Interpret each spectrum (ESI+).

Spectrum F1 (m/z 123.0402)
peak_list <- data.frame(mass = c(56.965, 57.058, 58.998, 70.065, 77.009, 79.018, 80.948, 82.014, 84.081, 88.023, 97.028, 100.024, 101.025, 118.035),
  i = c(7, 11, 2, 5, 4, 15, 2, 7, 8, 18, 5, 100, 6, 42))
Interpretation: Reads as magnesium adduct ion (MgC4H7N2O+). RT = 0.2 min

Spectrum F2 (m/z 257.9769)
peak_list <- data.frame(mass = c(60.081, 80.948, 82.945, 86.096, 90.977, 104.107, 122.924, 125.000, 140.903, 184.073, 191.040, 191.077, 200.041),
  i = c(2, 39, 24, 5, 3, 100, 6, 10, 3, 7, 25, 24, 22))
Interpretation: Reads as inorganic or metal-containing ion. This scan alone may not settle the call. RT = 0.2 min

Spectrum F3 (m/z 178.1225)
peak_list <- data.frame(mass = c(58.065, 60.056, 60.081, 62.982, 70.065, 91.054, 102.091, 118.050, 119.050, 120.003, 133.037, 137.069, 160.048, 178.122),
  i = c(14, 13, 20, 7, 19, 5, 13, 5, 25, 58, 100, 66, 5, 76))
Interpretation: The ion is C11H16NO+. This scan alone may not settle the call. RT = 0.2 min

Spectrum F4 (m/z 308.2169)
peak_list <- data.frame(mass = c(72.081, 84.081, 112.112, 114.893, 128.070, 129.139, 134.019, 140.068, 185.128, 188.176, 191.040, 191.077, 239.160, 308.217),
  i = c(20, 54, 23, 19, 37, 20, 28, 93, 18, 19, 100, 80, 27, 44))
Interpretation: The ion is C13H30N3O5+. This scan alone may not settle the call. RT = 0.2 min

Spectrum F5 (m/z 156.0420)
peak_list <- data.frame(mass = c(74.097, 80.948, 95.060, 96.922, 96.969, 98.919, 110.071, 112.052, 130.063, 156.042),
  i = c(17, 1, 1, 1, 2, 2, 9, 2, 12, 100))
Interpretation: Reads as inorganic or metal-containing ion. This scan alone may not settle the call. RT = 0.2 min

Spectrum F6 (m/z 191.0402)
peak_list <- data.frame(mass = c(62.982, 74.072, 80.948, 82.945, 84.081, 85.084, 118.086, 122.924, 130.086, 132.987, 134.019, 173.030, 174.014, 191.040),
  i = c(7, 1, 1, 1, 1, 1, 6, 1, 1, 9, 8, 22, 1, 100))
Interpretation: Losses from the precursor: H2O to 173.030. RT = 0.3 min

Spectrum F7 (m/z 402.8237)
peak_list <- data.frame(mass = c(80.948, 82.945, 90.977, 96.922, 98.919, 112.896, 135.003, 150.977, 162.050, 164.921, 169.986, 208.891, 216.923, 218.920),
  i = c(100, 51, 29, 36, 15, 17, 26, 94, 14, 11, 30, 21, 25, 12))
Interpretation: Reads as inorganic or metal-containing ion. RT = 0.3 min

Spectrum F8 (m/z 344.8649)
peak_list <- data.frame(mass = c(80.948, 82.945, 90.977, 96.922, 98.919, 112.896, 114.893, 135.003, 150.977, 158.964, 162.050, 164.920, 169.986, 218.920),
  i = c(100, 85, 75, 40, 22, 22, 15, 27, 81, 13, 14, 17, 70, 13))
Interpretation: Reads as inorganic or metal-containing ion. RT = 0.3 min

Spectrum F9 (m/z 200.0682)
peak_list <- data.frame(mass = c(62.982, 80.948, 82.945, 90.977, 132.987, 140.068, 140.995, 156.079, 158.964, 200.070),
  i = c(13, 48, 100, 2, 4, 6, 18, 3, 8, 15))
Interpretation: Tentative composition C7H15KNO3+. This ion alone may not settle the call. Some main peaks are unassigned, so the spectrum may be mixed. RT = 0.3 min

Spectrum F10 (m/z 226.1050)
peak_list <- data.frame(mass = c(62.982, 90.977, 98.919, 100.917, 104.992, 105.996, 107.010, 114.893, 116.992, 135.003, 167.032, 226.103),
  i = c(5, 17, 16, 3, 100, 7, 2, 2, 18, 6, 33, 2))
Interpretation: Tentative composition C9H17NNaO4+. Some main peaks are unassigned, so the spectrum may be mixed. RT = 0.3 min

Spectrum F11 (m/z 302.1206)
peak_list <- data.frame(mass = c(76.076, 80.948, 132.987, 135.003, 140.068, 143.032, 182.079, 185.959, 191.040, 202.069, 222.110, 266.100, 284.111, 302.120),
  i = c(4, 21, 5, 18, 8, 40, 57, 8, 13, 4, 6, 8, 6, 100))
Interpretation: Likely CC(C)C(NC(C=O)C(O)C(O)C(O)CO)C(=O)O or a close isomer (C11H21NO7, [M+Na]+). RT = 0.3 min.
Peak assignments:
  302.120 = C11H21NNaO7+ precursor
  284.111 = C11H19NNaO6+ (H2O lost)
  222.110 = C10H17NNaO3+ (CH4O4 lost)
  202.069 = C6H13NNaO5+ (C5H8O2 lost)
  182.079 = C7H13NNaO3+ (C4H8O4 lost)
  143.032 = C4H8NaO4+ (C7H13NO3 lost)
  140.068 = C5H11NNaO2+ (C6H10O5 lost)
  76.076 = C3H10NO+
Ranked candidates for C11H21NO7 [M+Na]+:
  CC(C)C(NC(C=O)C(O)C(O)C(O)CO)C(=O)O (0.38)
  CC(C)C(NC1OC(CO)C(O)C(O)C1O)C(=O)O (0.03)
  none of these (0.59)

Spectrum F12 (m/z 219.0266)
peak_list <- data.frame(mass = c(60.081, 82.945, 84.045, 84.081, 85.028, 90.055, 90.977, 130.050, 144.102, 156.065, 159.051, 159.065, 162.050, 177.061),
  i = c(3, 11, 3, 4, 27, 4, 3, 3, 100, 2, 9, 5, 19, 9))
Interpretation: Fragments with one fitting formula: 85.028 C4H5O2+. RT = 0.3 min

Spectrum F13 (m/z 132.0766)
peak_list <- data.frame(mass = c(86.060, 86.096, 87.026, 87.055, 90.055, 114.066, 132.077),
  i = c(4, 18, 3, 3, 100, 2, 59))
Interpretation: Likely Creatine, CN(CC(=O)O)C(=N)N (C4H9N3O2, [M+H]+). Class: Carboxylic acids and derivatives. RT = 0.3 min.
Peak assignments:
  132.077 = C4H10N3O2+ precursor
  90.055 = C3H8NO2+ (CH2N2 lost)
Ranked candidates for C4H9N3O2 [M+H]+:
  Creatine, CN(CC(=O)O)C(=N)N (0.89)
  none of these (0.11)

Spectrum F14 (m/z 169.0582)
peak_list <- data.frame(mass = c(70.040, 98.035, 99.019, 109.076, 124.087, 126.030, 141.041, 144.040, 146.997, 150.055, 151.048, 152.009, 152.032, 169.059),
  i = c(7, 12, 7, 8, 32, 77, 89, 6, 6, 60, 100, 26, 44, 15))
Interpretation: Likely Glutamine, NC(=O)CCC(N)C(=O)O (C5H10N2O3, [M+Na]+). RT = 0.3 min

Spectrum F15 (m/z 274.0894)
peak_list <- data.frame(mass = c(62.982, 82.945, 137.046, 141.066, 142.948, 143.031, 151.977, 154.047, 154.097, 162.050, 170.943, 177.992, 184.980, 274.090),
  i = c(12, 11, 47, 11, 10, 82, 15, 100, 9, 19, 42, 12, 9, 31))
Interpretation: Tentatively CC(NC(C=O)C(O)C(O)C(O)CO)C(=O)O (C9H17NO7, [M+Na]+). This scan alone may not settle the call. RT = 0.3 min.
Peak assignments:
  274.090 = C9H17NNaO7+ precursor
  154.047 = C5H9NNaO3+ (C4H8O4 lost)
  143.031 = C4H8NaO4+ (C5H9NO3 lost)
Ranked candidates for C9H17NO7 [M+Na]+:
  CC(NC(C=O)C(O)C(O)C(O)CO)C(=O)O (0.68)
  CC(NC1C(O)OC(CO)C(O)C1O)C(=O)O (in silico) (0.03)
  none of these (0.29)

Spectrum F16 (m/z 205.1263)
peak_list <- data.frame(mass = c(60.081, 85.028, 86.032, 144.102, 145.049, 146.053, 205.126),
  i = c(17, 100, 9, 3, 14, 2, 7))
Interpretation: The ion is C9H18NO4+. Class: Carboxylic acids and derivatives. What was isolated is the M+1 isotope of that ion. RT = 0.3 min

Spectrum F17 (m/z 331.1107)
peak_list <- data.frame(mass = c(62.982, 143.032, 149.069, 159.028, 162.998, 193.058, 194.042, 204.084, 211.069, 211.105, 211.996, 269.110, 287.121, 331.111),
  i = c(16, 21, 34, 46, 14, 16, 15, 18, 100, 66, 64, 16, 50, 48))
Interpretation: Likely formula C11H20N2O8 ([M+Na]+, ion C11H20N2NaO8+). Class: Carboxylic acids and derivatives. This scan alone may not settle the call. RT = 0.3 min.
Peak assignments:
  331.111 = C11H20N2NaO8+ precursor
  287.121 = C10H20N2NaO6+ (CO2 lost)
  269.110 = C10H18N2NaO5+ (CH2O3 lost)
  211.105 = C8H16N2NaO3+ (C3H4O5 lost)
  211.069 = C7H12N2NaO4+ (C4H8O4 lost)
  204.084 = C6H15NNaO5+ (C5H5NO3 lost)
  194.042 = C7H9NNaO4+ (C4H11NO4 lost)
  193.058 = C7H10N2NaO3+ (C4H10O5 lost)
  162.998 = C3H3N2O6+ (C8H17NaO2 lost)
  159.028 = C6H7O5+ (C5H13N2NaO3 lost)
  149.069 = C6H10N2NaO+ (C5H10O7 lost)
  143.032 = C4H8NaO4+ (C7H12N2O4 lost)
Ranked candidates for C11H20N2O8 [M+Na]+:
  NC(=O)CCC(NC(C=O)C(O)C(O)C(O)CO)C(=O)O (in silico) (0.11)
  NC(CCC(=O)NC(C=O)C(O)C(O)C(O)CO)C(=O)O (0.03)
  none of these (0.86)

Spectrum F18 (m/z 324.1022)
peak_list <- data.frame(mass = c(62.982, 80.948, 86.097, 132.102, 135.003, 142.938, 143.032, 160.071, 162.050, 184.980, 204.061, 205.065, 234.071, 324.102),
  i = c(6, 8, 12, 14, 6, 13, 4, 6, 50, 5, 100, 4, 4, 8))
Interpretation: Losses from the precursor: C6H10O5 to 162.050. Fragments with one fitting formula: 132.102 C6H14NO2+, 86.097 C5H12N+. RT = 0.3 min

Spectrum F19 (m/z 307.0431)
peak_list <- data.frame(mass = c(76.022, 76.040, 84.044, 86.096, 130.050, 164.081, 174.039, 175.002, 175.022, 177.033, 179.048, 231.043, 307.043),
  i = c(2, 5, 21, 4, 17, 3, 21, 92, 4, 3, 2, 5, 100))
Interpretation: Losses from the precursor: C5H8O4 to 175.002. Fragments with one fitting formula: 130.050 C5H8NO3+, 84.044 C4H6NO+, 76.040 C2H6NO2+. Ranked ion formulas (unconfirmed): C8H12N4O7P+ (score 0.10, explains 77%). RT = 0.4 min

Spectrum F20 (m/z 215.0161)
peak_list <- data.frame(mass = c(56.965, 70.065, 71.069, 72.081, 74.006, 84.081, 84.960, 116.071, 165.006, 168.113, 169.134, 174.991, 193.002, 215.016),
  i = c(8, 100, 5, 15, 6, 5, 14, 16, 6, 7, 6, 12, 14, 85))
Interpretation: Unknown. RT = 0.4 min

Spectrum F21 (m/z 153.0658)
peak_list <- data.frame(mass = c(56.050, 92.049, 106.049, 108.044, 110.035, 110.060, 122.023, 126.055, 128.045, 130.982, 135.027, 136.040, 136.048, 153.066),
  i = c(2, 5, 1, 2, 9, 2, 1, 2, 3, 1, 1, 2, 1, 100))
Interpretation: The ion is C7H9N2O2+. RT = 0.4 min

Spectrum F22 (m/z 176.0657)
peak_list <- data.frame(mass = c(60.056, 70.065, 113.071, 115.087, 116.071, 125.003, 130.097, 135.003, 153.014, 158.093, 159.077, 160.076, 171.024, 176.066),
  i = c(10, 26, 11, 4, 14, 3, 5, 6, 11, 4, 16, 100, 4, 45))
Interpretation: Tentative composition C5H10N3O4+. The call may need more than this one scan. Some main peaks are unassigned, so the spectrum may be mixed. RT = 0.4 min

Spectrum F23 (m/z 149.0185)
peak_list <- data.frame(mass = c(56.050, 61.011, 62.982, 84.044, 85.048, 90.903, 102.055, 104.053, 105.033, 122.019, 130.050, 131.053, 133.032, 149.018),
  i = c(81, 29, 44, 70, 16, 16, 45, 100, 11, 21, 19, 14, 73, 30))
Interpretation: No confident match or formula. RT = 0.4 min

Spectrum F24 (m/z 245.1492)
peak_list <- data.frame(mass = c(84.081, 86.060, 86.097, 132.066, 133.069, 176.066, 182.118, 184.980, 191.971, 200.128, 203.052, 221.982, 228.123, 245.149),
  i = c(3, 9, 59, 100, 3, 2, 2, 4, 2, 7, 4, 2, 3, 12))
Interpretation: Tentatively CC(C)CC(N)C(=O)N1CC(O)CC1C(=O)O or a related isomer (C11H20N2O4, [M+H]+). Class: Carboxylic acids and derivatives. RT = 0.4 min.
Peak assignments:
  245.149 = C11H21N2O4+ precursor
  200.128 = C10H18NO3+ (CH3NO lost)
  132.066 = C5H10NO3+ (C6H11NO lost)
  86.097 = C5H12N+ (C6H9NO4 lost)
  86.060 = C4H8NO+ (C7H13NO3 lost)
Ranked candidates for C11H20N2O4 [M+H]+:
  CC(C)CC(N)C(=O)N1CC(O)CC1C(=O)O (0.69)
  isoleucyl-hydroxyproline, CCC(C)C(N)C(=O)N1CC(O)CC1C(=O)O (0.13)
  none of these (0.18)

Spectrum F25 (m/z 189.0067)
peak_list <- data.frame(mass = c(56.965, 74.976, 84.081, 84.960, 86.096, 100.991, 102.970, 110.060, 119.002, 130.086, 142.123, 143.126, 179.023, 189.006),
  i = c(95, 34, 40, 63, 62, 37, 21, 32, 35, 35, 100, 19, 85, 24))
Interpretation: Reads as calcium adduct ion (CaC5H9O5+). RT = 0.4 min

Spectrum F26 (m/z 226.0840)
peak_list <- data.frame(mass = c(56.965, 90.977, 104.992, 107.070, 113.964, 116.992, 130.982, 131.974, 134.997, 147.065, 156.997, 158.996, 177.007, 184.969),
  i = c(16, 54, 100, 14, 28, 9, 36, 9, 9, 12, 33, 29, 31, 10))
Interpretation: Tentative composition C9H17KNO3+. This ion alone may not settle the call. Some main peaks are unassigned, so the spectrum may be mixed. RT = 0.4 min

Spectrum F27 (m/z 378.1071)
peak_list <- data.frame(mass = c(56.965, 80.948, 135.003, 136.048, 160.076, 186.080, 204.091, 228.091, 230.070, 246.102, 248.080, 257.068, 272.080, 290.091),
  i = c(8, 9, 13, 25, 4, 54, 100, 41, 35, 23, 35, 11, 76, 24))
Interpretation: Unassigned. RT = 0.5 min

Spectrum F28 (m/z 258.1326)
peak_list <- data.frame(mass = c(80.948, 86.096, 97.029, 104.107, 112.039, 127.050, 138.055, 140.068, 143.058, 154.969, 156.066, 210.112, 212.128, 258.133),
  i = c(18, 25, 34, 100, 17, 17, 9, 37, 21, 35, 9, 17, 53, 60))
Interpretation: Losses from the precursor: CH2O2 to 212.128. Fragments with one fitting formula: 156.066 C7H10NO3+, 138.055 C7H8NO2+, 112.039 C5H6NO2+, 104.107 C5H14NO+, 97.029 C5H5O2+, 86.096 C5H12N+. RT = 0.5 min

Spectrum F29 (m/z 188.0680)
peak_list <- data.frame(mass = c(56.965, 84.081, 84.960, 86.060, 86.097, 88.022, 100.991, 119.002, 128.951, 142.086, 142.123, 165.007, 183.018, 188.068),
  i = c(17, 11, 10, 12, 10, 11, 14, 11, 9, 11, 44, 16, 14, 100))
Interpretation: The ion is C9H11NNaO2+. This ion alone may not settle the call. Some main peaks are unassigned, so the spectrum may be mixed. RT = 0.5 min
